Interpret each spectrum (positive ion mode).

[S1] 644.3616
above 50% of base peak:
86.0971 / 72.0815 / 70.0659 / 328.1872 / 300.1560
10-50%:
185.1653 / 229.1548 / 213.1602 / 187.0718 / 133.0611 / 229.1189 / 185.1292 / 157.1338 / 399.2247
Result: C28H50N7O10+; most likely C28H49N7O10 as [M+H]+. No structure assigned. tR 9.1 min.
Peak formulas, by exact mass: 70.0659 C4H8N+; 72.0815 C4H10N+; 86.0971 C5H12N+; 133.0611 C4H9N2O3+; 157.1338 C8H17N2O+; 185.1292 C9H17N2O2+; 185.1653 C10H21N2O+; 187.0718 C7H11N2O4+; 213.1602 C11H21N2O2+; 229.1189 C10H17N2O4+; 229.1548 C11H21N2O3+; 300.1560 C13H22N3O5+; 328.1872 C15H26N3O5+

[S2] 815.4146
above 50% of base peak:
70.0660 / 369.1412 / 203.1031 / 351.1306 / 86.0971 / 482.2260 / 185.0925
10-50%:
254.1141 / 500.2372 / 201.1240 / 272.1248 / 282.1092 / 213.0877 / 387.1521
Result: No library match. Formula: undetermined. Small ions: 86.0971 C5H12N+, 70.0660 C4H8N+. Often a marker: 86.0971 (leucine or isoleucine immonium), 70.0660 (proline immonium); isomers are possible. tR 9.6 min.

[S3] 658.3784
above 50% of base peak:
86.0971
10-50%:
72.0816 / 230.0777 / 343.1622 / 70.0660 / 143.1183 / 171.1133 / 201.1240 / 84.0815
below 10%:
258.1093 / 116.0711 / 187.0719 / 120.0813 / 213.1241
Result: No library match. Formula: undetermined. Small ions: 120.0813 C8H10N+, 116.0711 C5H10NO2+, 86.0971 C5H12N+, 84.0815 C5H10N+, 72.0816 C4H10N+, 70.0660 C4H8N+. Often a marker: 70.0660 (proline immonium); isomers are possible. tR 9.4 min.

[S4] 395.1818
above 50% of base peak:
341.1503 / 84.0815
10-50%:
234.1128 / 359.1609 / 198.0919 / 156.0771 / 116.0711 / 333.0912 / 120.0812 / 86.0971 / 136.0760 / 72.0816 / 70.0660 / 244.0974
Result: C19H27N2O7+; most likely C19H26N2O7 as [M+H]+. No structure assigned. tR 9.2 min.
Peak formulas, by exact mass: 70.0660 C4H8N+; 72.0816 C4H10N+; 84.0815 C5H10N+; 86.0971 C5H12N+; 116.0711 C5H10NO2+; 120.0812 C8H10N+; 136.0760 C8H10NO+; 198.0919 C13H12NO+; 234.1128 C13H16NO3+; 244.0974 C14H14NO3+; 341.1503 C19H21N2O4+ (3 H2O lost); 359.1609 C19H23N2O5+ (2 H2O lost)

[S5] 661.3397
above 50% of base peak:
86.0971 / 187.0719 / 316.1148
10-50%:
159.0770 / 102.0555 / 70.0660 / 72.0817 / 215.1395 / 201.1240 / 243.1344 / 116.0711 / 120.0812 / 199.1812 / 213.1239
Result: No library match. Formula: undetermined. Small ions: 159.0770 C6H11N2O3+, 120.0812 C8H10N+, 116.0711 C5H10NO2+, 102.0555 C4H8NO2+, 86.0971 C5H12N+, 72.0817 C4H10N+, 70.0660 C4H8N+. Often a marker: 86.0971 (leucine or isoleucine immonium), 70.0660 (proline immonium); isomers are possible. tR 9.4 min.

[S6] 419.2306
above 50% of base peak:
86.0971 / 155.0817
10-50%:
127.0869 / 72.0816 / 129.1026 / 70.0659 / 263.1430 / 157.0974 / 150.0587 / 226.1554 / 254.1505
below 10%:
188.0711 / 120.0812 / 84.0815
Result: Tentative composition C21H31N4O5+. Another ion of the same compound would help confirm this. tR 9.2 min.
Peak formulas, by exact mass: 70.0659 C4H8N+; 72.0816 C4H10N+; 84.0815 C5H10N+; 86.0971 C5H12N+; 120.0812 C8H10N+; 127.0869 C6H11N2O+; 129.1026 C6H13N2O+; 155.0817 C7H11N2O2+; 157.0974 C7H13N2O2+; 188.0711 C11H10NO2+; 226.1554 C11H20N3O2+; 254.1505 C12H20N3O3+; 263.1430 C19H19O+

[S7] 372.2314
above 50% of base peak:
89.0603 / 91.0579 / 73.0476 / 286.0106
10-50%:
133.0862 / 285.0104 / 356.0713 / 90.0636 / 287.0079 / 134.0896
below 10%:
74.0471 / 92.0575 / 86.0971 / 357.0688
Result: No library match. Formula: undetermined. Small ions: 89.0603 C4H9O2+, 86.0971 C5H12N+. Often a marker: 89.0603 (polyethylene glycol unit); isomers are possible. tR 9.5 min.

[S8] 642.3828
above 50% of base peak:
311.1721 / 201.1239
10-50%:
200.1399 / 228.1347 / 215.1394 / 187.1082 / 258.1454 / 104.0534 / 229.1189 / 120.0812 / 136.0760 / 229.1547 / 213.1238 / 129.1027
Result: Tentative composition C29H52N7O9+. The call may need more than this one scan. tR 9.4 min.
Peak formulas, by exact mass: 120.0812 C8H10N+; 129.1027 C6H13N2O+; 136.0760 C8H10NO+; 187.1082 C8H15N2O3+; 200.1399 C9H18N3O2+; 201.1239 C9H17N2O3+; 213.1238 C10H17N2O3+; 215.1394 C10H19N2O3+; 228.1347 C10H18N3O3+; 229.1189 C10H17N2O4+; 258.1454 C11H20N3O4+

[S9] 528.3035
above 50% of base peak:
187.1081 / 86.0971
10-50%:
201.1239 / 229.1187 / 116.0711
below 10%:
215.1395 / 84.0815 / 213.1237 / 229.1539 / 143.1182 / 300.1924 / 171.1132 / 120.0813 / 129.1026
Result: C24H42N5O8+; most likely C24H41N5O8 as [M+H]+. No structure assigned. tR 9.4 min.
Peak formulas, by exact mass: 84.0815 C5H10N+; 86.0971 C5H12N+; 116.0711 C5H10NO2+; 120.0813 C8H10N+; 129.1026 C6H13N2O+; 143.1182 C7H15N2O+; 171.1132 C8H15N2O2+; 187.1081 C8H15N2O3+; 201.1239 C9H17N2O3+; 213.1237 C10H17N2O3+; 215.1395 C10H19N2O3+; 229.1187 C10H17N2O4+; 300.1924 C14H26N3O4+

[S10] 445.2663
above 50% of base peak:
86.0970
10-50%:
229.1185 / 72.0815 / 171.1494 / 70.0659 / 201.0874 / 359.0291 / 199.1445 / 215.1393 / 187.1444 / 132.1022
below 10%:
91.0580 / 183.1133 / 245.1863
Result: Tentative composition C20H37N4O7+. tR 9.3 min.
Peak formulas, by exact mass: 70.0659 C4H8N+; 72.0815 C4H10N+; 86.0970 C5H12N+; 132.1022 C6H14NO2+; 171.1494 C9H19N2O+; 183.1133 C9H15N2O2+; 187.1444 C9H19N2O2+; 199.1445 C10H19N2O2+; 201.0874 C8H13N2O4+; 215.1393 C10H19N2O3+; 229.1185 C10H17N2O4+; 245.1863 C12H25N2O3+
Chance of each structure for C20H36N4O7 [M+H]+: CCC(C)C(NC(=O)C(NC(=O)C(N)C(C)C)C(C)C)C(=O)NC(CC(=O)O)C(=O)O: 0.06; CCC(C)C(NC(=O)C(C)NC(=O)C(CCC(=O)O)NC(=O)C(N)CC(C)C)C(=O)O (in silico): 0.04; other: 0.90

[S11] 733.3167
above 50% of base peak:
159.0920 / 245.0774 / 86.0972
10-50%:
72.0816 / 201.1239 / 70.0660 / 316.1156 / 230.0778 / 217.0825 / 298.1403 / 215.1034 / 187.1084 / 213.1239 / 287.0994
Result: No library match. Formula: undetermined. Small ions: 159.0920 C10H11N2+, 86.0972 C5H12N+, 72.0816 C4H10N+, 70.0660 C4H8N+. Often a marker: 159.0920 (tryptophan immonium), 86.0972 (leucine or isoleucine immonium), 70.0660 (proline immonium); isomers are possible. tR 9.5 min.

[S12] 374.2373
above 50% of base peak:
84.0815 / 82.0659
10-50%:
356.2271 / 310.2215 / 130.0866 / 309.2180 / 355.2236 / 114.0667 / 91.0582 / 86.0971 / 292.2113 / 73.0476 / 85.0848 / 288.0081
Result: C18H33N2O6+; most likely C18H32N2O6 as [M+H]+. No structure assigned. What was isolated is the M+1 isotope of that ion. tR 9.6 min.

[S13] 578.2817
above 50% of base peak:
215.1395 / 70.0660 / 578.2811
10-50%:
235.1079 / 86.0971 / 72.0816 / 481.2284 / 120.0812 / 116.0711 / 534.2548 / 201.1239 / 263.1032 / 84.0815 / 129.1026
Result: C25H41N5NaO9+; most likely C25H41N5O9 as [M+Na]+. No structure assigned. tR 9.4 min.
Peak formulas, by exact mass: 70.0660 C4H8N+; 72.0816 C4H10N+; 84.0815 C5H10N+; 86.0971 C5H12N+; 116.0711 C5H10NO2+; 120.0812 C8H10N+; 129.1026 C6H13N2O+; 201.1239 C9H17N2O3+; 215.1395 C10H19N2O3+; 235.1079 C12H15N2O3+; 263.1032 C13H15N2O4+; 481.2284 C20H34N4NaO8+ (C5H7NO lost); 534.2548 C23H37N5NaO8+ (C2H4O lost); 578.2811 C25H41N5NaO9+ precursor

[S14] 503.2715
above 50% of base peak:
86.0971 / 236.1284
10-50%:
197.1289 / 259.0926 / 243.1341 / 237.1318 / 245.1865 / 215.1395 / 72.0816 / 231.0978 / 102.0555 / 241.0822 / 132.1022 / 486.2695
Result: Tentative composition C22H39N4O9+. tR 9.3 min.
Peak formulas, by exact mass: 72.0816 C4H10N+; 86.0971 C5H12N+; 102.0555 C4H8NO2+; 132.1022 C6H14NO2+; 197.1289 C10H17N2O2+; 215.1395 C10H19N2O3+; 231.0978 C9H15N2O5+; 236.1284 C13H18NO3+; 241.0822 C10H13N2O5+; 243.1341 C11H19N2O4+; 245.1865 C12H25N2O3+; 259.0926 C10H15N2O6+; 486.2695 C22H38N4O8+•
Chance of each structure for C22H38N4O9 [M+H]+: CC(C)CC(N)C(=O)NC(CCC(=O)O)C(=O)NC(CCC(=O)O)C(=O)NC(CC(C)C)C(=O)O: 0.19; CCC(C)C(NC(=O)C(CCC(=O)O)NC(=O)C(CCC(=O)O)NC(=O)C(N)CC(C)C)C(=O)O (in silico): 0.03; other: 0.78

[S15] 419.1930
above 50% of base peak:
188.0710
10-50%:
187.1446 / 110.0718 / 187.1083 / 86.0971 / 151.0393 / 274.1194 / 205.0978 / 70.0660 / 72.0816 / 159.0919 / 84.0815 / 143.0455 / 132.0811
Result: [M+H]+ of C20H26N4O6; a weak lead is CC(C)C(N)C(=O)NC(Cc1c[nH]c2ccccc12)C(=O)NC(CC(=O)O)C(=O)O or something close to it. tR 9.5 min.
Peak formulas, by exact mass: 70.0660 C4H8N+; 72.0816 C4H10N+; 84.0815 C5H10N+; 86.0971 C5H12N+; 110.0718 C5H8N3+; 132.0811 C9H10N+; 143.0455 C5H7N2O3+; 151.0393 C8H7O3+; 159.0919 C10H11N2+; 187.1083 C8H15N2O3+; 187.1446 C9H19N2O2+; 188.0710 C11H10NO2+; 205.0978 C11H13N2O2+; 274.1194 C14H16N3O3+

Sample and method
Organism or sample type: Mus musculus
Mass spectrometer: Q-Exactive
Study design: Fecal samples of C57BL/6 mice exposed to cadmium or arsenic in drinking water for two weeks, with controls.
Material: feces
Strain: C57BL/6
Medium: drinking water
Method: nanoLC Q-Exactive positive DDA
Time: 2 weeks exposure
Dataset: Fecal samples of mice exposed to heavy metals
